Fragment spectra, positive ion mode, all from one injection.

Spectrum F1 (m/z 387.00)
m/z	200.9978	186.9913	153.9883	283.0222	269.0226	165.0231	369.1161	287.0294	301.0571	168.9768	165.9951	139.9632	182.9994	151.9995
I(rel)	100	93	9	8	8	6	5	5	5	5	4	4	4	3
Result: Reads as inorganic or metal-containing ion. A better scan would help confirm this.

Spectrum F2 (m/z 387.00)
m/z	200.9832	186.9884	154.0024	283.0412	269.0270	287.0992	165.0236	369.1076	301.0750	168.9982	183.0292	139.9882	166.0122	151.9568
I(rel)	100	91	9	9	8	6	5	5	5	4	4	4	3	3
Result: Reads as inorganic or metal-containing ion. A better scan would help confirm this.

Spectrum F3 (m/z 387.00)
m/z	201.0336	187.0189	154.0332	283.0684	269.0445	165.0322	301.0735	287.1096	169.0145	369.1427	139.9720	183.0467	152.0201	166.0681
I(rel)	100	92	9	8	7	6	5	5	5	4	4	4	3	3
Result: Reads as inorganic or metal-containing ion. A better scan would help confirm this.

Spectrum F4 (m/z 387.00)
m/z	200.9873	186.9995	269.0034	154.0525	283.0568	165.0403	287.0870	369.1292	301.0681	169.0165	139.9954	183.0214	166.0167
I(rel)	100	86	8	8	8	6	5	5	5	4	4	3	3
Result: Reads as inorganic or metal-containing ion. A better scan would help confirm this.

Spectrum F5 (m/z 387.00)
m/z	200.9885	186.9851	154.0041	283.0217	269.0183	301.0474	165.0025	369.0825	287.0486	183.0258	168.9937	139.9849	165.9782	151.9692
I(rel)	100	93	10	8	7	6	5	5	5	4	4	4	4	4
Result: Reads as inorganic or metal-containing ion. A better scan would help confirm this.

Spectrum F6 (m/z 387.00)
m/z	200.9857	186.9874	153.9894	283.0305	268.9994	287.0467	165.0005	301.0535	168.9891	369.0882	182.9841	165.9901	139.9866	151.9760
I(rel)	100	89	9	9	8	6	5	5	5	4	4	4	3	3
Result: Reads as inorganic or metal-containing ion. A better scan would help confirm this.

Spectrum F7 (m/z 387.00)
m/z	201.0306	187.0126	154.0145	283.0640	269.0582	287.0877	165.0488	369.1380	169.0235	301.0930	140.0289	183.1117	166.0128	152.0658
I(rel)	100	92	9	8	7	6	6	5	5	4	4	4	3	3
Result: Reads as inorganic or metal-containing ion. A better scan would help confirm this.

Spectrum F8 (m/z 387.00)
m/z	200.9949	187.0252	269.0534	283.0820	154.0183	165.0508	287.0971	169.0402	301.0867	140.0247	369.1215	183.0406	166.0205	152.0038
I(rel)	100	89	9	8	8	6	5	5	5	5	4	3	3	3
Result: Reads as inorganic or metal-containing ion. A better scan would help confirm this.

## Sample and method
Species: Xenorhabdus nematophila
MS platform: LTQ Velos
Study design: Siderophores (desferrioxamines) were collected from Xenorhabdus nematophila and analysed by LC-MS/MS for molecular networking. The runs appear to be HPLC fractions of culture extracts, with no defined treatment groups.
Method: LTQ Velos LC-MS/MS
Project: desferrioxamine Xenorhabdus
